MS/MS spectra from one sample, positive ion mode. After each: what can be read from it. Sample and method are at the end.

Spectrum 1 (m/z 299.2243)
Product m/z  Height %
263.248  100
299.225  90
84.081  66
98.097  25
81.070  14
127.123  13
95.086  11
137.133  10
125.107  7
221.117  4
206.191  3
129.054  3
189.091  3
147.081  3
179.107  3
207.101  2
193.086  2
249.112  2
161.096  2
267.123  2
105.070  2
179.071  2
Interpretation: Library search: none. Formula: undetermined. Low-mass fragments fit 137.133 C10H17+, 127.123 C7H15N2+, 125.107 C7H13N2+, 98.097 C6H12N+, 95.086 C7H11+, 84.081 C5H10N+, 81.070 C6H9+. It comes off at 414 s.

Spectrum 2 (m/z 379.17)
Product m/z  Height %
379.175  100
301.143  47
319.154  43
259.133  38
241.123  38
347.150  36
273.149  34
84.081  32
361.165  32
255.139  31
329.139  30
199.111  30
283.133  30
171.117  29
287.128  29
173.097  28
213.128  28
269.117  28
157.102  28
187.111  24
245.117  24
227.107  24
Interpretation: Probably not a sample metabolite as such: calcium adduct ion, CaC15H33NO5S+. It comes off at 450 s.

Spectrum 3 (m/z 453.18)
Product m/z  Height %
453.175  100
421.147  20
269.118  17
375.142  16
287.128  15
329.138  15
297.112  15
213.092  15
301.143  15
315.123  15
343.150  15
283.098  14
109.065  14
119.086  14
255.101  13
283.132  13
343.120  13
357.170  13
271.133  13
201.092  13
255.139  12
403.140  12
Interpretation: Likely metal adduct ion. It comes off at 425 s.

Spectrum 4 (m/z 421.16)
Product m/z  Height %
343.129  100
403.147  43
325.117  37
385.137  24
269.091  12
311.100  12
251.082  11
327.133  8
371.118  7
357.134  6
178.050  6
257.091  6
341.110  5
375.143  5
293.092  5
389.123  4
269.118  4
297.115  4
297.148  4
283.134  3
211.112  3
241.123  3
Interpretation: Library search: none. Formula: undetermined. It comes off at 326 s.

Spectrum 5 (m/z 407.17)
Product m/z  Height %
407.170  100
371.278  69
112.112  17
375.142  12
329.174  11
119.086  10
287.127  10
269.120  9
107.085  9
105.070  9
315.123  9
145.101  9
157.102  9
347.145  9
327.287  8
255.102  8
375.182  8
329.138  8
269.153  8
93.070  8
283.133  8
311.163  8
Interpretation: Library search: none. Formula: undetermined. Low-mass fragments fit 119.086 C9H11+, 112.112 C7H14N+, 107.085 C8H11+, 105.070 C8H9+, 93.070 C7H9+. It comes off at 515 s.

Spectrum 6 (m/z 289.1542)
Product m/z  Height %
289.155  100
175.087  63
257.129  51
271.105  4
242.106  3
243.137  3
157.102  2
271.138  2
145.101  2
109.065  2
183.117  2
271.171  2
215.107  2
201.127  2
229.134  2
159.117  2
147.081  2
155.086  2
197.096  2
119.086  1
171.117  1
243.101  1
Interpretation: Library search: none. Formula: undetermined. It comes off at 268 s.

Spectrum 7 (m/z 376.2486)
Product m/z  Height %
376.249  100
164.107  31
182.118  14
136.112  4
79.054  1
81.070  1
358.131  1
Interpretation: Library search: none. Formula: undetermined. Low-mass fragments fit 136.112 C9H14N+. It comes off at 314 s.

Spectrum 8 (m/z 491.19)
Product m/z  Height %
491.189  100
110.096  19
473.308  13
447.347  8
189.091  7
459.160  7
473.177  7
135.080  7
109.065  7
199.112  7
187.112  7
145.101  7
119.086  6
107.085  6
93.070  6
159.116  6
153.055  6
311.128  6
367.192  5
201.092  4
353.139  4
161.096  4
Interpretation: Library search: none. Formula: undetermined. Low-mass fragments fit 159.116 C12H15+, 153.055 C8H9O3+, 119.086 C9H11+, 110.096 C7H12N+, 107.085 C8H11+, 93.070 C7H9+. It comes off at 423 s.

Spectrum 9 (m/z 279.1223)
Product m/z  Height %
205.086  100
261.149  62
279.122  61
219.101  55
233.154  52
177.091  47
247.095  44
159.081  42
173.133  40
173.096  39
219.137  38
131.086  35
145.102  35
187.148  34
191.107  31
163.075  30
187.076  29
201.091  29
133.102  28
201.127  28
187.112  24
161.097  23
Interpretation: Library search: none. Formula: undetermined. Low-mass fragments fit 173.133 C13H17+, 133.102 C10H13+, 131.086 C10H11+. It comes off at 469 s.

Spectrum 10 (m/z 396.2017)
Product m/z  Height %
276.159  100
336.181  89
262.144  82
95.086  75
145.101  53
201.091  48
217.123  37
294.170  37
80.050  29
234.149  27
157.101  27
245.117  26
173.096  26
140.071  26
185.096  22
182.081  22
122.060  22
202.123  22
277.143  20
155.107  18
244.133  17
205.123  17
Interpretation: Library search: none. Formula: undetermined. Low-mass fragments fit 95.086 C7H11+, 80.050 C5H6N+. It comes off at 479 s.

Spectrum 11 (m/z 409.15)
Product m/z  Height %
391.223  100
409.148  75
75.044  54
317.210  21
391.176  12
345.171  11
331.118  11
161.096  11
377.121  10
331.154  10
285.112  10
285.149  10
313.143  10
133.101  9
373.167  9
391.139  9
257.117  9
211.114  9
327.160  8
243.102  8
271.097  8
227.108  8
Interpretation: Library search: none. Formula: undetermined. Low-mass fragments fit 133.101 C10H13+, 75.044 C3H7O2+. It comes off at 364 s.

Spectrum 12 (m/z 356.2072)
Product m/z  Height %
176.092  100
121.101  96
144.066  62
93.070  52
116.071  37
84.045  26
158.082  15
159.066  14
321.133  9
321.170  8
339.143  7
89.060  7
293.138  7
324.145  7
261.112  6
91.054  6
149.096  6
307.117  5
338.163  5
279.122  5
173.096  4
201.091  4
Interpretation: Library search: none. Formula: undetermined. Low-mass fragments fit 158.082 C7H12NO3+, 144.066 C6H10NO3+, 121.101 C9H13+, 116.071 C5H10NO2+, 93.070 C7H9+, 91.054 C7H7+, 89.060 C4H9O2+, 84.045 C4H6NO+. It comes off at 363 s.

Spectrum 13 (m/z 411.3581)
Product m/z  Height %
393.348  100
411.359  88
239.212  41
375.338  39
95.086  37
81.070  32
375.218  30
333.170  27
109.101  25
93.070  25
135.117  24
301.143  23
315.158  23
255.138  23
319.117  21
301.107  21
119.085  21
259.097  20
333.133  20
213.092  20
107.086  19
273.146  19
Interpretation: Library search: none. Formula: undetermined. Low-mass fragments fit 135.117 C10H15+, 119.085 C9H11+, 109.101 C8H13+, 107.086 C8H11+, 95.086 C7H11+, 93.070 C7H9+, 81.070 C6H9+. It comes off at 465 s.

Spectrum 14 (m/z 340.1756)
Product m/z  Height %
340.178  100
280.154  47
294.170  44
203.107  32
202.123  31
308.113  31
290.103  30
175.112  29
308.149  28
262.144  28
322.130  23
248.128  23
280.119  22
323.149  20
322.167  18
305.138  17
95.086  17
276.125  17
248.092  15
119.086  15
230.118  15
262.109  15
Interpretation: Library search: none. Formula: undetermined. Low-mass fragments fit 119.086 C9H11+, 95.086 C7H11+. It comes off at 318 s.

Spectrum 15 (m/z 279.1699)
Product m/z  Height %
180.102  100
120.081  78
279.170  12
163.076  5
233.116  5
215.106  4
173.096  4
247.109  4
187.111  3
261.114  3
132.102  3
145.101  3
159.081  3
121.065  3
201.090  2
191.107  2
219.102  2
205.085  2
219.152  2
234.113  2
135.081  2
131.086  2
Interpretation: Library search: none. Formula: undetermined. Low-mass fragments fit 120.081 C8H10N+. It comes off at 279 s.

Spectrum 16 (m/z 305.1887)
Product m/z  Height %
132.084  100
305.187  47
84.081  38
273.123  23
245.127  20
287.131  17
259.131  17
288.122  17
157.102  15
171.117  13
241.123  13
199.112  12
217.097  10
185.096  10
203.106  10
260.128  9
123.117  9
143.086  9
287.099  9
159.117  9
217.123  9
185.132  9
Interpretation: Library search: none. Formula: undetermined. Low-mass fragments fit 171.117 C13H15+, 159.117 C12H15+, 143.086 C11H11+, 123.117 C9H15+, 84.081 C5H10N+. It comes off at 303 s.

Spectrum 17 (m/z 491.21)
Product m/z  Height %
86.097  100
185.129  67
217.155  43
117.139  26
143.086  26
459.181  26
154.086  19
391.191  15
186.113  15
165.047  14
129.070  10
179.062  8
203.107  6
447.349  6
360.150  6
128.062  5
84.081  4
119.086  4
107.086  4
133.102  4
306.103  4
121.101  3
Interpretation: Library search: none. Formula: undetermined. Low-mass fragments fit 143.086 C11H11+, 129.070 C10H9+, 117.139 C6H17N2+, 86.097 C5H12N+. It comes off at 459 s.

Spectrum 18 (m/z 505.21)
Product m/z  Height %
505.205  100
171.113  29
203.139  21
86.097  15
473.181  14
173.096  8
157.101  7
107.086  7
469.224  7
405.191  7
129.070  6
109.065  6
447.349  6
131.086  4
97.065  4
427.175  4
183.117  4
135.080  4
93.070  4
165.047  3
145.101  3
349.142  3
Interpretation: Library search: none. Formula: undetermined. Low-mass fragments fit 131.086 C10H11+, 129.070 C10H9+, 109.065 C7H9O+, 107.086 C8H11+, 93.070 C7H9+, 86.097 C5H12N+. It comes off at 452 s.

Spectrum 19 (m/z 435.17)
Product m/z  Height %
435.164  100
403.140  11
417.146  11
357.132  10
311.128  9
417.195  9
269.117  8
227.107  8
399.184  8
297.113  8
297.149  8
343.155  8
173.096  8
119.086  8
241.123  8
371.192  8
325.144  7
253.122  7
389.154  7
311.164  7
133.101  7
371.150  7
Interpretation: Likely metal adduct ion. It comes off at 374 s.

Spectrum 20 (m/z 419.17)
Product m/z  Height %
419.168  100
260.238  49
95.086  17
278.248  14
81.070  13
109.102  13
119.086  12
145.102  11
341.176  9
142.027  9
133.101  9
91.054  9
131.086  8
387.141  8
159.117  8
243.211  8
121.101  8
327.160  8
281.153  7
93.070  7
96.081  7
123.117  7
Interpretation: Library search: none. Formula: undetermined. Low-mass fragments fit 159.117 C12H15+, 133.101 C10H13+, 131.086 C10H11+, 123.117 C9H15+, 121.101 C9H13+, 119.086 C9H11+, 109.102 C8H13+, 96.081 C6H10N+, 95.086 C7H11+, 93.070 C7H9+, 91.054 C7H7+, 81.070 C6H9+. It comes off at 502 s.

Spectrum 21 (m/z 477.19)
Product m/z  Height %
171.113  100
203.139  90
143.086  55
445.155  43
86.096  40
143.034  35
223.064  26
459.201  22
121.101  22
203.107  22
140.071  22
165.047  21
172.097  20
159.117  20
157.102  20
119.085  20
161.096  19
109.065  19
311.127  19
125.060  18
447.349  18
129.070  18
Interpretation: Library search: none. Formula: undetermined. Low-mass fragments fit 159.117 C12H15+, 143.086 C11H11+, 129.070 C10H9+, 121.101 C9H13+, 119.085 C9H11+, 109.065 C7H9O+, 86.096 C5H12N+. It comes off at 444 s.

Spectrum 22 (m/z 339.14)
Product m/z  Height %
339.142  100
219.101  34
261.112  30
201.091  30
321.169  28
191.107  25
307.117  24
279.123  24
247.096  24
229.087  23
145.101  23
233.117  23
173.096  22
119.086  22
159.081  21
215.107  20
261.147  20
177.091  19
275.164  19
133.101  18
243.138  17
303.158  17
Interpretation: Probably not a sample metabolite as such: calcium adduct ion, CaC12H29NO5S+. It comes off at 436 s.

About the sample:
Source given for the study: environmental samples
Instrument: Q Exactive
This injection: extract: PPL solid-phase extraction, methanol elution; method: C18 reverse phase, positive ESI, Q Exactive; material: seawater dissolved organic matter
Project: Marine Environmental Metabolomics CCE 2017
